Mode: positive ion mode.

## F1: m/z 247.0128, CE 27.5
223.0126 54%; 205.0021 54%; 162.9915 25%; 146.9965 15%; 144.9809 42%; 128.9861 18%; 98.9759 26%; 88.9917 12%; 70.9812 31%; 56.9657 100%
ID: Reads as calcium adduct ion (CaC7H11O7+).

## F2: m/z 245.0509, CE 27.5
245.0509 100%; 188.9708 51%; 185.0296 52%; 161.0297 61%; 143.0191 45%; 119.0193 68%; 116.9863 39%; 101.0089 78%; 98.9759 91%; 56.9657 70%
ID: Losses from the precursor: C2H4O2 to 185.0296. Formula: undetermined. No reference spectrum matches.

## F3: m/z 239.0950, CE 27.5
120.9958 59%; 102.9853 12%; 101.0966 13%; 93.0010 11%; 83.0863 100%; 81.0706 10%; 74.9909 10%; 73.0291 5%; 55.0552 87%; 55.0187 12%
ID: Low-mass fragments fit 101.0966 C6H13O+, 83.0863 C6H11+. Formula: undetermined. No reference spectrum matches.

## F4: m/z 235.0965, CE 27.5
235.0965 46% C13H15O4+ precursor; 217.0863 45% C13H13O3+ loss of H2O; 205.0861 28% C12H13O3+ loss of CH2O; 190.0626 48% C11H10O3+•; 175.0755 39% C11H11O2+ loss of C2H4O2; 173.0600 100% C11H9O2+ loss of C2H6O2; 145.0649 96% C10H9O+ loss of C3H6O3; 117.0703 63% C9H9+ loss of C4H6O4; 115.0546 63% C9H7+ loss of C4H8O4; 81.0342 77% C5H5O+ loss of C8H10O3
ID: Ion C13H15O4+, likely [M+H]+ of C13H14O4; structure open.

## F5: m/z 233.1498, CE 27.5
233.1501 9% C10H21N2O4+ precursor; 215.1390 4%; 187.1443 11% C9H19N2O2+ loss of CH2O2; 132.1022 17% C6H14NO2+ loss of C4H7NO2; 86.0971 21% C5H12N+ loss of C5H9NO4; 74.0609 100% C3H8NO+ loss of C7H13NO3; 58.0661 4%; 57.0344 3%; 56.0504 18% C3H6N+ loss of C7H15NO4
ID: Ion C10H21N2O4+, likely [M+H]+ of C10H20N2O4; structure open. Class: Carboxylic acids and derivatives.
Candidates for C10H20N2O4 [M+H]+, with the chance of each: 30% Threonylleucine, CC(C)CC(NC(=O)C(N)C(C)O)C(=O)O | 10% Thr-Ile, CCC(C)C(NC(=O)C(N)C(C)O)C(=O)O | 60% none of these

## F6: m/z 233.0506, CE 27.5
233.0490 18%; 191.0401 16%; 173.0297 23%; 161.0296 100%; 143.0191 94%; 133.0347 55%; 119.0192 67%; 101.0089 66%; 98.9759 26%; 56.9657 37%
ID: Losses from the precursor: C2H2O to 191.0401, C2H4O2 to 173.0297, C5H8O4 to 101.0089. Formula: undetermined. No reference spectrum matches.

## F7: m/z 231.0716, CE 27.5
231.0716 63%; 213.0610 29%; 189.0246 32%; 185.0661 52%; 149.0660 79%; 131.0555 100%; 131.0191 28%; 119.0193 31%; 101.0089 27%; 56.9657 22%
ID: Losses from the precursor: H2O to 213.0610, C3H6 to 189.0246, CH2O2 to 185.0661. Formula: undetermined. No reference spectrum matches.

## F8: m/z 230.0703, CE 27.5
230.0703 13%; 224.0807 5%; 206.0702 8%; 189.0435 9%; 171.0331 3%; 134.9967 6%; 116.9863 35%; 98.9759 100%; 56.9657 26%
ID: Reads as calcium adduct ion (CaC8H16NO4+).

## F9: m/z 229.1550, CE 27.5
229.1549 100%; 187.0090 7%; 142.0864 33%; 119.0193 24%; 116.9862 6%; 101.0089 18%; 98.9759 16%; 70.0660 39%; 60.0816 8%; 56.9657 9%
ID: Ion formula probably C11H21N2O3+. This spectrum alone may not be enough to confirm it.

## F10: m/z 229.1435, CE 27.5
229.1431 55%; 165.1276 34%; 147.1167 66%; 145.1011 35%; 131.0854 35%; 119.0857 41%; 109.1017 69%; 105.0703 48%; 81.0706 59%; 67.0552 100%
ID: Losses from the precursor: CH2O2 + H2O to 165.1276. Low-mass fragments fit 165.1276 C11H17O+, 109.1017 C8H13+. Formula: undetermined. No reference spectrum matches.

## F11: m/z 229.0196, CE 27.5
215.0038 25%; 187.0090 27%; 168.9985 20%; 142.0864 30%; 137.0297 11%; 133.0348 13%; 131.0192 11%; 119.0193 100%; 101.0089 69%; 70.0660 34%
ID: Losses from the precursor: C2H2O to 187.0090, C2H4O2 to 168.9985. Formula: undetermined. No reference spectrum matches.

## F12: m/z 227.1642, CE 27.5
209.1531 88% C13H21O2+ loss of H2O; 209.0807 93%; 195.0653 58%; 191.1434 56% C13H19O+ loss of 2 H2O; 167.0706 100%; 149.0962 72% C10H13O+ loss of C3H10O2; 133.1014 60% C10H13+ loss of C3H10O3; 121.1016 87% C9H13+ loss of C4H10O3; 107.0860 61% C8H11+ loss of C5H12O3; 99.0812 54% C6H11O+ loss of C7H12O2
ID: Ion C13H23O3+, likely [M+H]+ of C13H22O3; structure open.

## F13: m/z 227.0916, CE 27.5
227.0918 15% C11H15O5+ precursor; 209.0812 21% C11H13O4+ loss of H2O; 181.0498 100% C9H9O4+ loss of C2H6O; 167.0708 9% C9H11O3+ loss of C2H4O2; 155.0705 63% C8H11O3+ loss of C3H4O2; 140.0470 53% C7H8O3+•; 123.0444 9% C7H7O2+ loss of C4H8O3; 95.0499 8% C6H7O+ loss of C5H8O4; 73.0293 41% C3H5O2+ loss of C8H10O3; 55.0188 6% C3H3O+ loss of C8H12O4
ID: [M+H]+ of C11H14O5; best candidate, uncertain: COc1cc(C(=O)CCO)cc(OC)c1O. Class: Organooxygen compounds.
Candidates for C11H14O5 [M+H]+, with the chance of each: 67% COc1cc(C(=O)CCO)cc(OC)c1O | 33% none of these

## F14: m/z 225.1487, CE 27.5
225.1488 11% C13H21O3+ precursor; 183.1381 28% C11H19O2+ loss of C2H2O; 167.1069 23% C10H15O2+ loss of C3H6O; 149.0963 11% C10H13O+ loss of C3H8O2; 123.1172 12% C9H15+ loss of C4H6O3; 123.0807 15% C8H11O+ loss of C5H10O2; 109.0652 23% C7H9O+ loss of C6H12O2; 107.0860 33% C8H11+ loss of C5H10O3; 99.0446 100% C5H7O2+ loss of C8H14O; 71.0500 35% C4H7O+ loss of C9H14O2
ID: Ion C13H21O3+, likely [M+H]+ of C13H20O3; structure open.

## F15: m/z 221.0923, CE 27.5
221.0923 21% C11H13N2O3+ precursor; 204.0659 5% C11H10NO3+ loss of NH3; 203.0818 11% C11H11N2O2+ loss of H2O; 175.0868 100% C10H11N2O+ loss of CH2O2; 158.0602 75% C10H8NO+ loss of CH5NO2; 157.0762 34% C10H9N2+ loss of CH2O2 + H2O; 132.0446 46% C8H6NO+ loss of C3H7NO2; 130.0653 67% C9H8N+ loss of C2H5NO3; 98.9759 11%; 56.9657 5%
ID: [M+H]+ of C11H12N2O3; best candidate, uncertain: Oxindolylalanine, NC(CC1C(=O)Nc2ccccc21)C(=O)O.
Candidates for C11H12N2O3 [M+H]+, with the chance of each: 62% Oxindolylalanine, NC(CC1C(=O)Nc2ccccc21)C(=O)O | 4% O=C(O)C1CC2c3ccccc3NOC2N1 | 4% 2-(3-amino-2-oxo-3,4-dihydro-1H-quinolin-4-yl)acetic acid, NC1C(=O)Nc2ccccc2C1CC(=O)O | 3% O=C(O)C1CC2(O)c3ccccc3NC2N1 | 27% none of these

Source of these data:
Study organism: Rosa multiflora
Instrument: Q Exactive
Data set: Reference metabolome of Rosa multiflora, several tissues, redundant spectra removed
